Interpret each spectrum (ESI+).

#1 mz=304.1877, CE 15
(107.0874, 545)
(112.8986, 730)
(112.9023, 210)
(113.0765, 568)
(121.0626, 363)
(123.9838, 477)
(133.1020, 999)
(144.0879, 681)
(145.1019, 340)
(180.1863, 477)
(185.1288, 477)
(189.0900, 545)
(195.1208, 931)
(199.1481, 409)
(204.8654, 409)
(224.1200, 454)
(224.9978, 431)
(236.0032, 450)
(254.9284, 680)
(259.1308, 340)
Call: Precursor loses C2H7N to 259.1308. Small ions: 133.1020 C10H13+. Formula: undetermined. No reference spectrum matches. The spectrum may be mixed. RT 7.4 min.

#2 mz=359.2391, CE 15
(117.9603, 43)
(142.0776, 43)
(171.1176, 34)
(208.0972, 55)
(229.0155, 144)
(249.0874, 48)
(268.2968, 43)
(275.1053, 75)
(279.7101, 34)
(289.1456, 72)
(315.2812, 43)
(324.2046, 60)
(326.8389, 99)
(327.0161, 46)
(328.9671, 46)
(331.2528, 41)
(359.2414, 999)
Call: Precursor loses H2O + NH3 to 324.2046. Small ions: 171.1176 C13H15+. Formula: undetermined. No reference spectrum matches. RT 9.2 min.

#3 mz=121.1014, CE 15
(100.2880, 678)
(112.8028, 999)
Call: Ion formula probably C9H13+. May be an in-source fragment. Much of the strong signal is not assigned to this ion. The spectrum may be mixed. RT 6.4 min.

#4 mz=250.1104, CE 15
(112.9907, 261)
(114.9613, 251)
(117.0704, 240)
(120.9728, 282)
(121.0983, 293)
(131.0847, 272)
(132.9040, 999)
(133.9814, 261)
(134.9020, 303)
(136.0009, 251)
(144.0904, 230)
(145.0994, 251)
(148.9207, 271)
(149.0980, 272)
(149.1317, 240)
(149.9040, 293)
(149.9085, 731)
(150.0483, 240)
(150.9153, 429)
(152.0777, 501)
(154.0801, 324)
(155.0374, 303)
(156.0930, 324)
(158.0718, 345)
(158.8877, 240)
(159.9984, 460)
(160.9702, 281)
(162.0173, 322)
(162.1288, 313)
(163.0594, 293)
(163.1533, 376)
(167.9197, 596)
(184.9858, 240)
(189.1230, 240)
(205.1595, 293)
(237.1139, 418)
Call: Small ions: 162.1288 C11H16N+, 117.0704 C9H9+. Formula: undetermined. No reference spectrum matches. RT 3.4 min.

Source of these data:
MS platform: Waters SYNAPT G2-S
